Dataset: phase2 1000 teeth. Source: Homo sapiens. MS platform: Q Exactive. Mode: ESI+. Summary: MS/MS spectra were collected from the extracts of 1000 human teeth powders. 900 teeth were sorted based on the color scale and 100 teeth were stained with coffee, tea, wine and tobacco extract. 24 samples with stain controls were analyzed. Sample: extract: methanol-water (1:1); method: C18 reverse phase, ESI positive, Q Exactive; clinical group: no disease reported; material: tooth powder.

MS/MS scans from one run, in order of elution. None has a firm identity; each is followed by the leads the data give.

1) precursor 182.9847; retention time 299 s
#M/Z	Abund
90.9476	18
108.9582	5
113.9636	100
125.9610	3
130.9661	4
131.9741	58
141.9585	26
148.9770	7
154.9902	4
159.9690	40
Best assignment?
Probably not a sample metabolite as such: iron adduct ion, FeC5H7N2O2+.

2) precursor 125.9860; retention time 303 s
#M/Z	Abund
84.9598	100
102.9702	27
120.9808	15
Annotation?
Probably not a sample metabolite as such: calcium adduct ion, CaC3H4NO2+.

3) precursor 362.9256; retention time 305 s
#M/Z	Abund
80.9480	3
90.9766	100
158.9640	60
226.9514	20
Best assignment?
Reads as inorganic or metal-containing ion.

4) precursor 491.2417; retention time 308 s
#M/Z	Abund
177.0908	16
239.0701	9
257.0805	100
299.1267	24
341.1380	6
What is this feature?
Assigned ions: 341.1380 C20H21O5+, 299.1267 C18H19O4+, 257.0805 C15H13O4+, 239.0701 C15H11O3+, 177.0908 C11H13O2+. Likely formula C30H34O6 ([M+H]+, ion C30H35O6+).

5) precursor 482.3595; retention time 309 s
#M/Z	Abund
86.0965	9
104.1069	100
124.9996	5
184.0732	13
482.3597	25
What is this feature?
Assigned ions: 184.0732 C5H15NO4P+, 124.9996 C2H6O4P+, 104.1069 C5H14NO+, 86.0965 C5H12N+. Probably LPC O-16:0, C24H52NO6P, as [M+H]+.

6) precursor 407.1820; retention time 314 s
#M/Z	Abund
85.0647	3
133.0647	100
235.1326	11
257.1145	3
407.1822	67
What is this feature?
Best ion formula, uncertain: C23H28NaO5+. Likely class: Benzene and substituted derivatives.

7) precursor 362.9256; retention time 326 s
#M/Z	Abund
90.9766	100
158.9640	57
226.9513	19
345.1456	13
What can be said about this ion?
Reads as inorganic or metal-containing ion.

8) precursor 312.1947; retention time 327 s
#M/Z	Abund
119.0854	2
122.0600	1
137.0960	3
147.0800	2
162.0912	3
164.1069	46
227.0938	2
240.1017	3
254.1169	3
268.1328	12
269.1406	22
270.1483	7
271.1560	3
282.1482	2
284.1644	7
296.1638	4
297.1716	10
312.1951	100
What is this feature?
Precursor loses C2H4 to 284.1644, C3H6 to 270.1483. Tentatively CC1=CC(=O)C(C(C)C)=CC1=Nc1cc(C(C)C)c(O)cc1C or a related isomer (C20H25NO2, [M+H]+).
Chance of each structure for C20H25NO2 [M+H]+: CC1=CC(=O)C(C(C)C)=CC1=Nc1cc(C(C)C)c(O)cc1C, p=0.41; not listed, p=0.59

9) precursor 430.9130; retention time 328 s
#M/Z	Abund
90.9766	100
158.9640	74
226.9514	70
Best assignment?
Probably not a sample metabolite as such: salt cluster ion, C6H6O12Na7+.

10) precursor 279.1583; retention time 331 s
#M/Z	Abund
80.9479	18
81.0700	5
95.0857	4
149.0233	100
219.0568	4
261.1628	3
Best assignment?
Tentatively Dibutyl phthalate, CCCCOC(=O)c1ccccc1C(=O)OCCCC or a related isomer (C16H22O4, [M+H]+). Likely class: Benzene and substituted derivatives.
Chance of each structure for C16H22O4 [M+H]+: Dibutyl phthalate, CCCCOC(=O)c1ccccc1C(=O)OCCCC, p=0.51; Diisobutyl phthalate, CC(C)COC(=O)c1ccccc1C(=O)OCC(C)C, p=0.08; not listed, p=0.41

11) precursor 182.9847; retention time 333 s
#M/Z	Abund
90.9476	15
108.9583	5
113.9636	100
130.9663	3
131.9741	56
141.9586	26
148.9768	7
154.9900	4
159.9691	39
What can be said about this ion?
Reads as inorganic or metal-containing ion.

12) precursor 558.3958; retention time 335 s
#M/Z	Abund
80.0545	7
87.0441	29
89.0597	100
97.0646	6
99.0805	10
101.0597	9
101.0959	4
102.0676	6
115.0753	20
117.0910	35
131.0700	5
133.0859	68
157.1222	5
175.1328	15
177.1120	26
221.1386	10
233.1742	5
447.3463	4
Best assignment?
Best ion formula, uncertain: C30H56NO8+. This ion alone may not settle the call.

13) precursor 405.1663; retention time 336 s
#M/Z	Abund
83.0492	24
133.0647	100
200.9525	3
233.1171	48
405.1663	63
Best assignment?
Best ion formula, uncertain: C23H26NaO5+. A better scan would help confirm this.
Chance of each structure for C23H26O5 [M+Na]+: COc1ccc(C2CC(=O)c3c(OC)cc(OC)c(CC=C(C)C)c3O2)cc1, p=0.13; not listed, p=0.87

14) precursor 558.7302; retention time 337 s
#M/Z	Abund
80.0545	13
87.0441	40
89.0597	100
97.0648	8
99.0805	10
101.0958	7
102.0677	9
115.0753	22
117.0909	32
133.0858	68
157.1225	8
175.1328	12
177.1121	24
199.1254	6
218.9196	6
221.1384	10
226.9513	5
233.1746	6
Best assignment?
Small ions: 115.0753 C6H11O2+, 89.0597 C4H9O2+, 87.0441 C4H7O2+.

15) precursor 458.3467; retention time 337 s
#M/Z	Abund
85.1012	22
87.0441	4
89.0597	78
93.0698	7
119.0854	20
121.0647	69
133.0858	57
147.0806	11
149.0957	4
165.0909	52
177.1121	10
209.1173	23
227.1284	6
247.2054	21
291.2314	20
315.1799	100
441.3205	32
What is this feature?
Precursor loses NH3 to 441.3205. Main product ions: 441.3205 C25H45O6+, 315.1799 C16H27O6+, 165.0909 C10H13O2+, 121.0647 C8H9O+. Tentatively CCCCCCCCCc1ccc(OCCOCCOCCOCCOCCO)cc1 or a related isomer (C25H44O6, [M+NH4]+). Likely class: Benzene and substituted derivatives.
Chance of each structure for C25H44O6 [M+NH4]+: CCCCCCC(C)(C)c1ccc(OCCOCCOCCOCCOCCO)cc1, p=0.28; CCCCCCCCCc1ccc(OCCOCCOCCOCCOCCO)cc1, p=0.14; not listed, p=0.58

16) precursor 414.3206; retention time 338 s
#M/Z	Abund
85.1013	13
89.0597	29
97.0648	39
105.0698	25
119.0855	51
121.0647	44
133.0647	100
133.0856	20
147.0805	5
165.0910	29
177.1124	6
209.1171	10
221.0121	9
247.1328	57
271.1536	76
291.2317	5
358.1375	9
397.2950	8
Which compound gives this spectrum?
Likely formula C23H40O5 ([M+NH4]+, ion C23H44NO5+).
Chance of each structure for C23H40O5 [M+NH4]+: nonoxynol 4, CCCCCCCCCc1ccc(OCCOCCOCCOCCO)cc1, p=0.28; CCCCCCC(C)(C)c1ccc(OCCOCCOCCOCCO)cc1, p=0.24; not listed, p=0.48

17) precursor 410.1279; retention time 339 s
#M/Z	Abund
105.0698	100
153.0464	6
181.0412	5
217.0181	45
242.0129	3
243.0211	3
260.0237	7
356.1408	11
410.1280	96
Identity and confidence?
Likely formula C21H25Cl2NO3 ([M+H]+, ion C21H26Cl2NO3+).

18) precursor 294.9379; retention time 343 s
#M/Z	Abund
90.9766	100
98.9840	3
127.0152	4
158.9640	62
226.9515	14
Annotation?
Reads as inorganic or metal-containing ion.

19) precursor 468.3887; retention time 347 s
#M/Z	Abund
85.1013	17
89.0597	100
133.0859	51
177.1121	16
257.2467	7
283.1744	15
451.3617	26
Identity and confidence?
Precursor loses NH3 to 451.3617. Likely formula C24H50O7 ([M+NH4]+, ion C24H54NO7+). Likely class: Organooxygen compounds.
Chance of each structure for C24H50O7 [M+NH4]+: Hexaethylene glycol monododecyl ether, CCCCCCCCCCCCOCCOCCOCCOCCOCCOCCO, p=0.38; CCCCCCCCCCC(C)OCCOCCOCCOCCOCCOCCO (in silico), p=0.05; not listed, p=0.57

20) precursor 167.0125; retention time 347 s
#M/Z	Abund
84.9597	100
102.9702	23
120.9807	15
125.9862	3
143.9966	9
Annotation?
Reads as inorganic or metal-containing ion.

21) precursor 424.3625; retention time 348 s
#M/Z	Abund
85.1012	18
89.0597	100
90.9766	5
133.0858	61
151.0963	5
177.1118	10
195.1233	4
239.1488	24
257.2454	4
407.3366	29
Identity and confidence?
Precursor loses NH3 to 407.3366. Assigned ions: 407.3366 C22H47O6+, 239.1488 C10H23O6+, 85.1012 C6H13+. [M+NH4]+ of C22H46O6; probably Laureth-5, CCCCCCCCCCCCOCCOCCOCCOCCOCCO or a near isomer. Likely class: Organooxygen compounds.
Chance of each structure for C22H46O6 [M+NH4]+: Laureth-5, CCCCCCCCCCCCOCCOCCOCCOCCOCCO, p=0.82; not listed, p=0.18

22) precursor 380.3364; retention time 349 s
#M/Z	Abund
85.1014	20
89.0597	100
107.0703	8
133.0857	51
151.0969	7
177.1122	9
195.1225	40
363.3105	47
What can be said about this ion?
Precursor loses NH3 to 363.3105. [M+NH4]+ of C20H42O5; probably 3,6,9,12-Tetraoxatetracosan-1-ol, CCCCCCCCCCCCOCCOCCOCCOCCO or a near isomer. Likely class: Organooxygen compounds.
Chance of each structure for C20H42O5 [M+NH4]+: 3,6,9,12-Tetraoxatetracosan-1-ol, CCCCCCCCCCCCOCCOCCOCCOCCO, p=0.83; 2-[2-[2-[2-(3-methylundecoxy)ethoxy]ethoxy]ethoxy]ethanol, CCCCCCCCC(C)CCOCCOCCOCCOCCO, p=0.06; not listed, p=0.11

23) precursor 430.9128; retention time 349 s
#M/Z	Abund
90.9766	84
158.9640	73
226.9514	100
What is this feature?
Reads as inorganic or metal-containing ion.

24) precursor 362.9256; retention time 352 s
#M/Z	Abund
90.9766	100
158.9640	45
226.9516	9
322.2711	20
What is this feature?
Reads as inorganic or metal-containing ion.

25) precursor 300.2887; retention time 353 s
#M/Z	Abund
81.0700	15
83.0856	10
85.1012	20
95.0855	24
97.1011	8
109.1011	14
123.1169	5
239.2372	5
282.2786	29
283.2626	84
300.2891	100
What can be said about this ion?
Precursor loses NH3 to 283.2626, H2O to 282.2786. Main product ions: 283.2626 C18H35O2+, 282.2786 C18H36NO+, 95.0855 C7H11+, 85.1012 C6H13+. [M+H]+ of C18H37NO2; probably Palmitoylethanolamide, CCCCCCCCCCCCCCCC(=O)NCCO or a near isomer. Likely class: Organonitrogen compounds.
Chance of each structure for C18H37NO2 [M+H]+: Palmitoylethanolamide, CCCCCCCCCCCCCCCC(=O)NCCO, p=0.76; 2-aminoethyl hexadecanoate, CCCCCCCCCCCCCCCC(=O)OCCN, p=0.04; not listed, p=0.20
